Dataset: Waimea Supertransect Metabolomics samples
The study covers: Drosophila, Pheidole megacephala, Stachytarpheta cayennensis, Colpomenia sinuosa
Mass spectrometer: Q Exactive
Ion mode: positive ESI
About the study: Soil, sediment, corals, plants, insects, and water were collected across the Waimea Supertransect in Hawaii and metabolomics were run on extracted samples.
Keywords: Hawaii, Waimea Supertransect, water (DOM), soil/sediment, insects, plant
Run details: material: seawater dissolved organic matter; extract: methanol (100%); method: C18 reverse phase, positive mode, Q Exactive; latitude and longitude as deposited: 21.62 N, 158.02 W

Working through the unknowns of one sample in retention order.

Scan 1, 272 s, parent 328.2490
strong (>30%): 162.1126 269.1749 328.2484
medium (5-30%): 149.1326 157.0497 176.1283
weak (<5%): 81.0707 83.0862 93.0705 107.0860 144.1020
Likely formula C18H34NO4 ([M]+, ion C18H34NO4+). Estimated probability 0.82.
Peak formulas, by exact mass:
83.0862 C6H11+
93.0705 C7H9+
149.1326 C11H17+
157.0497 C7H9O4+
162.1126 C7H16NO3+
176.1283 C8H18NO3+
269.1749 C15H25O4+ (C3H9N lost)
328.2484 C18H34NO4+ precursor

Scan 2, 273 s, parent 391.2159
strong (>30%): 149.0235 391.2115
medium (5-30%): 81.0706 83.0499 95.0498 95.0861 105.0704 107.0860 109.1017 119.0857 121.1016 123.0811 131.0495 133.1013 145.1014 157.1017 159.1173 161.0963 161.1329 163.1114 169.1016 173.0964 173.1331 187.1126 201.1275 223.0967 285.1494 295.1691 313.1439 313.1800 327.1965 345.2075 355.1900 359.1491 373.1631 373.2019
Low-mass fragments fit 173.1331 C13H17+, 169.1016 C13H13+, 161.1329 C12H17+, 159.1173 C12H15+, 157.1017 C12H13+, 145.1014 C11H13+, 133.1013 C10H13+, 121.1016 C9H13+, 119.0857 C9H11+, 109.1017 C8H13+, 107.0860 C8H11+, 105.0704 C8H9+, 95.0861 C7H11+, 95.0498 C6H7O+, 83.0499 C5H7O+, 81.0706 C6H9+.

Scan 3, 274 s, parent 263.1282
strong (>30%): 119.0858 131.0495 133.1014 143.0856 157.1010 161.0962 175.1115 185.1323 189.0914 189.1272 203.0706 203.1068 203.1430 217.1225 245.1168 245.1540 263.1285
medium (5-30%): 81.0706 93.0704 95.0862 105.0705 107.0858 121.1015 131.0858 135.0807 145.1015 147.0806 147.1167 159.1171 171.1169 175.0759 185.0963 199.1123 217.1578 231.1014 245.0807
Composition C15H19O4+; not identified further. Estimated probability 1.00.
Peak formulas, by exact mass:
81.0706 C6H9+
93.0704 C7H9+
95.0862 C7H11+
105.0705 C8H9+
107.0858 C8H11+
119.0858 C9H11+
121.1015 C9H13+
131.0495 C9H7O+
131.0858 C10H11+
133.1014 C10H13+
135.0807 C9H11O+
143.0856 C11H11+
145.1015 C11H13+
147.0806 C10H11O+
147.1167 C11H15+
157.1010 C12H13+
159.1171 C12H15+
161.0962 C11H13O+
171.1169 C13H15+ (C2H4O4 lost)
175.0759 C11H11O2+ (C4H8O2 lost)
175.1115 C12H15O+ (C3H4O3 lost)
185.0963 C13H13O+ (C2H6O3 lost)
185.1323 C14H17+ (CH2O4 lost)
189.0914 C12H13O2+ (C3H6O2 lost)
189.1272 C13H17O+ (C2H2O3 lost)
199.1123 C14H15O+ (CH2O2 + H2O lost)
203.0706 C12H11O3+ (C3H8O lost)
203.1068 C13H15O2+ (C2H4O2 lost)
217.1225 C14H17O2+ (CH2O2 lost)
231.1014 C14H15O3+ (CH4O lost)
245.1168 C15H17O3+ (H2O lost)
263.1285 C15H19O4+ precursor

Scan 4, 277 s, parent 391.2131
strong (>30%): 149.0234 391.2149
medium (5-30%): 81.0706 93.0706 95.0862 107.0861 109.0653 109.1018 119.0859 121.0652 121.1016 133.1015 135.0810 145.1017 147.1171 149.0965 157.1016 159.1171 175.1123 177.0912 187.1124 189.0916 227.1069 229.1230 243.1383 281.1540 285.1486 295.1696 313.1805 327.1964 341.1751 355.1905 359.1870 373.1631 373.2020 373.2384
Tentative composition C22H31O6+. Estimated probability 0.69.
Peak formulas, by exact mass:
81.0706 C6H9+
93.0706 C7H9+
95.0862 C7H11+
107.0861 C8H11+
109.0653 C7H9O+
109.1018 C8H13+
119.0859 C9H11+
121.0652 C8H9O+
121.1016 C9H13+
133.1015 C10H13+
135.0810 C9H11O+
145.1017 C11H13+
147.1171 C11H15+
149.0234 C8H5O3+
149.0965 C10H13O+
157.1016 C12H13+
159.1171 C12H15+
175.1123 C12H15O+
177.0912 C11H13O2+
187.1124 C13H15O+
189.0916 C12H13O2+
227.1069 C15H15O2+
229.1230 C15H17O2+
243.1383 C16H19O2+
281.1540 C19H21O2+
285.1486 C18H21O3+
295.1696 C20H23O2+ (C2H8O4 lost)
313.1805 C20H25O3+ (C2H6O3 lost)
327.1964 C21H27O3+ (CH2O2 + H2O lost)
341.1751 C21H25O4+ (CH6O2 lost)
355.1905 C22H27O4+ (2 H2O lost)
359.1870 C21H27O5+ (CH4O lost)
373.2020 C22H29O5+ (H2O lost)
391.2149 C22H31O6+ precursor

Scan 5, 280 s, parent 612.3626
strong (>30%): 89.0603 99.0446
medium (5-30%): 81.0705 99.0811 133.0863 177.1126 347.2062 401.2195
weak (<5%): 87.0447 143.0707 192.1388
Likely formula C28H50O13 ([M+NH4]+, ion C28H54NO13+). This scan alone may not settle the call. Estimated probability 0.92.
Peak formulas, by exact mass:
81.0705 C6H9+
87.0447 C4H7O2+
89.0603 C4H9O2+
99.0446 C5H7O2+
99.0811 C6H11O+
133.0863 C6H13O3+
143.0707 C7H11O3+
177.1126 C8H17O4+
347.2062 C17H31O7+

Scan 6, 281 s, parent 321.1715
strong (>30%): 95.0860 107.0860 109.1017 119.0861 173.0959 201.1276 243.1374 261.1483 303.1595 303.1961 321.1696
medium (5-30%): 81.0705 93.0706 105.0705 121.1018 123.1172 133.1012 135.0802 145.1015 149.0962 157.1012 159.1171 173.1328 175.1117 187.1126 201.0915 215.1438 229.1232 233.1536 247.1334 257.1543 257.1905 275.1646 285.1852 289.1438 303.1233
Likely formula C18H24O5 ([M+H]+, ion C18H25O5+). Estimated probability 0.84.
Peak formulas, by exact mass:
81.0705 C6H9+
93.0706 C7H9+
95.0860 C7H11+
105.0705 C8H9+
107.0860 C8H11+
109.1017 C8H13+
119.0861 C9H11+
121.1018 C9H13+
123.1172 C9H15+
133.1012 C10H13+
135.0802 C9H11O+
145.1015 C11H13+
149.0962 C10H13O+
157.1012 C12H13+
159.1171 C12H15+
173.0959 C12H13O+
173.1328 C13H17+
175.1117 C12H15O+
187.1126 C13H15O+
201.0915 C13H13O2+
201.1276 C14H17O+
215.1438 C15H19O+
229.1232 C15H17O2+ (C3H8O3 lost)
233.1536 C15H21O2+ (C3H4O3 lost)
247.1334 C15H19O3+ (C3H6O2 lost)
257.1543 C17H21O2+ (CH2O2 + H2O lost)
261.1483 C16H21O3+ (C2H4O2 lost)
275.1646 C17H23O3+ (CH2O2 lost)
289.1438 C17H21O4+ (CH4O lost)
303.1595 C18H23O4+ (H2O lost)
321.1696 C18H25O5+ precursor

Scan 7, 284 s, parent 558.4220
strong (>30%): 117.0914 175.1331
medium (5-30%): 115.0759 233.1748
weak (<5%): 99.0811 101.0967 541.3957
[M+NH4]+ of C27H56O10; best candidate, uncertain: PPG (9), CC(O)COC(C)COC(C)COC(C)COC(C)COC(C)COC(C)COC(C)COC(C)CO. Class: Organooxygen compounds. Estimated probability 0.56.
Candidates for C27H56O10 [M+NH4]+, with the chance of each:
PPG (9), CC(O)COC(C)COC(C)COC(C)COC(C)COC(C)COC(C)COC(C)COC(C)CO (56%)
something else (44%)
Peak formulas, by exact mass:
99.0811 C6H11O+
101.0967 C6H13O+
115.0759 C6H11O2+
117.0914 C6H13O2+
175.1331 C9H19O3+
233.1748 C12H25O4+
541.3957 C27H57O10+ (NH3 lost)

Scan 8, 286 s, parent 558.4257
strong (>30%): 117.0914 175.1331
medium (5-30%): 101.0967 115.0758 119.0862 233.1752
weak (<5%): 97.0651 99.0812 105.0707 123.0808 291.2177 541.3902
[M+NH4]+ of C27H56O10; best candidate, uncertain: PPG (9), CC(O)COC(C)COC(C)COC(C)COC(C)COC(C)COC(C)COC(C)COC(C)CO. Class: Organooxygen compounds. Estimated probability 0.55.
Candidates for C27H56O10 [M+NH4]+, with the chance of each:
PPG (9), CC(O)COC(C)COC(C)COC(C)COC(C)COC(C)COC(C)COC(C)COC(C)CO (55%)
something else (45%)
Peak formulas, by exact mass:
97.0651 C6H9O+
101.0967 C6H13O+
115.0758 C6H11O2+
117.0914 C6H13O2+
119.0862 C9H11+
175.1331 C9H19O3+
233.1752 C12H25O4+
291.2177 C15H31O5+

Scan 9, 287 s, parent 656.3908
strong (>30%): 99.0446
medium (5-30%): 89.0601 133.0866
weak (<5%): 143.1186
Low-mass fragments fit 99.0446 C5H7O2+, 89.0601 C4H9O2+.

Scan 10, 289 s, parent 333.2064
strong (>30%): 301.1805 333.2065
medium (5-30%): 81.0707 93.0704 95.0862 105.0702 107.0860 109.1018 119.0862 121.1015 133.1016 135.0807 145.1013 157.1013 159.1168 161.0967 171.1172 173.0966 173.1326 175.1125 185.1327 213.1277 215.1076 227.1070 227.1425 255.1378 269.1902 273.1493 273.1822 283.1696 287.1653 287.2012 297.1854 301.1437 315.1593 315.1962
Likely formula C20H28O4 ([M+H]+, ion C20H29O4+). Estimated probability 0.72.
Candidates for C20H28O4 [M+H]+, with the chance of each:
C=C1CCC2C(C)(CO)C(O)CCC2(C)C1C=CC1=CCOC1=O (19%)
something else (81%)
Peak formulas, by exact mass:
81.0707 C6H9+
93.0704 C7H9+
95.0862 C7H11+
105.0702 C8H9+
107.0860 C8H11+
109.1018 C8H13+
119.0862 C9H11+
121.1015 C9H13+
133.1016 C10H13+
135.0807 C9H11O+
145.1013 C11H13+
157.1013 C12H13+
159.1168 C12H15+
161.0967 C11H13O+
171.1172 C13H15+
173.0966 C12H13O+
173.1326 C13H17+
175.1125 C12H15O+
185.1327 C14H17+
213.1277 C15H17O+
215.1076 C14H15O2+
255.1378 C17H19O2+ (C3H10O2 lost)
269.1902 C19H25O+ (CH2O2 + H2O lost)
273.1493 C17H21O3+ (C3H8O lost)
283.1696 C19H23O2+ (CH6O2 lost)
287.1653 C18H23O3+ (C2H6O lost)
287.2012 C19H27O2+ (CH2O2 lost)
297.1854 C20H25O2+ (2 H2O lost)
301.1805 C19H25O3+ (CH4O lost)
315.1962 C20H27O3+ (H2O lost)
333.2065 C20H29O4+ precursor

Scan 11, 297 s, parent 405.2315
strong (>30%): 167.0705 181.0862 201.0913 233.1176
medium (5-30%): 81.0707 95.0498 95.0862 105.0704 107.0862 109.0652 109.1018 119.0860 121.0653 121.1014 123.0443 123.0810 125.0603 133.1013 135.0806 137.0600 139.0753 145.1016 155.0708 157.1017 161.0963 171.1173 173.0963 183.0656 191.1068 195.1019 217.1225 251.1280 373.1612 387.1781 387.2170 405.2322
Low-mass fragments fit 171.1173 C13H15+, 157.1017 C12H13+, 145.1016 C11H13+, 133.1013 C10H13+, 121.1014 C9H13+, 119.0860 C9H11+, 109.1018 C8H13+, 107.0862 C8H11+, 105.0704 C8H9+, 95.0862 C7H11+, 95.0498 C6H7O+, 81.0707 C6H9+.

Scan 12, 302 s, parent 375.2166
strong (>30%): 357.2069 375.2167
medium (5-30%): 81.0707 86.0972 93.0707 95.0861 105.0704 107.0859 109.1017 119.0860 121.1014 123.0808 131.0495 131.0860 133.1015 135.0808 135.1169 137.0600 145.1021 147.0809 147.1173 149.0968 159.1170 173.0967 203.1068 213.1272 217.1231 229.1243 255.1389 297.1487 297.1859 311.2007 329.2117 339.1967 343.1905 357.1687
Neutral losses: H2O to 357.2069, CH4O to 343.1905, CH2O2 to 329.2117, CH2O2 + H2O to 311.2007. Low-mass fragments fit 159.1170 C12H15+, 149.0968 C10H13O+, 147.1173 C11H15+, 145.1021 C11H13+, 135.1169 C10H15+, 133.1015 C10H13+, 131.0860 C10H11+, 121.1014 C9H13+, 119.0860 C9H11+, 109.1017 C8H13+, 107.0859 C8H11+, 105.0704 C8H9+, 95.0861 C7H11+, 93.0707 C7H9+, 86.0972 C5H12N+, 81.0707 C6H9+.

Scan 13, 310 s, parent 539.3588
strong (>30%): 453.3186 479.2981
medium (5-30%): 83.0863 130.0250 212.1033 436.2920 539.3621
Tentative composition C26H47N6O6+. Estimated probability 0.50.
Peak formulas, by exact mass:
83.0863 C6H11+
130.0250 C3H4N3O3+
212.1033 C9H14N3O3+
436.2920 C22H38N5O4+
453.3186 C22H41N6O4+ (C4H6O2 lost)
479.2981 C23H39N6O5+ (C3H8O lost)
539.3621 C26H47N6O6+ precursor

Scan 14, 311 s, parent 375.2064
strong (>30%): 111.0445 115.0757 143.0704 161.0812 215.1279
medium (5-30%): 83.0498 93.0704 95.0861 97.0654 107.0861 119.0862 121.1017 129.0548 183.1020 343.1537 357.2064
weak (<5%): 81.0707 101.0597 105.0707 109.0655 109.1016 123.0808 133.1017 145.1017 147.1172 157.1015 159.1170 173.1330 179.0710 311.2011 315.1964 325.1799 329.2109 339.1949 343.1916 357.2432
Low-mass fragments fit 121.1017 C9H13+, 119.0862 C9H11+, 107.0861 C8H11+, 97.0654 C6H9O+, 95.0861 C7H11+, 93.0704 C7H9+, 83.0498 C5H7O+. Ranked ion formulas (unconfirmed): C16H31N4O4S+ 0.09.

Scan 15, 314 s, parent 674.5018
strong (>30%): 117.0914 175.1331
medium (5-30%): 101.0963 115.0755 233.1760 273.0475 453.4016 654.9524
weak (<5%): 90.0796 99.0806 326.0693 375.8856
[M+NH4]+ of C33H68O12; best candidate, uncertain: PPG (11), CC(O)COC(C)COC(C)COC(C)COC(C)COC(C)COC(C)COC(C)COC(C)COC(C)COC(C)CO. Class: Organooxygen compounds. Estimated probability 0.70.
Candidates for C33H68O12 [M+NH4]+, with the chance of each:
PPG (11), CC(O)COC(C)COC(C)COC(C)COC(C)COC(C)COC(C)COC(C)COC(C)COC(C)COC(C)CO (70%)
something else (30%)
Peak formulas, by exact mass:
99.0806 C6H11O+
101.0963 C6H13O+
115.0755 C6H11O2+
117.0914 C6H13O2+
175.1331 C9H19O3+
233.1760 C12H25O4+
273.0475 C7H13O11+

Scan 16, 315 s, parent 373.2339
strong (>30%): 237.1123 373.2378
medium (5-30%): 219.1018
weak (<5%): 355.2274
Tentatively the lipid MG 18:4 (C21H34O4, [M+Na]+). This ion alone may not settle the call. Estimated probability 0.57.
Peak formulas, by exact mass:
219.1018 C13H15O3+
237.1123 C13H17O4+
373.2378 C21H34NaO4+ precursor
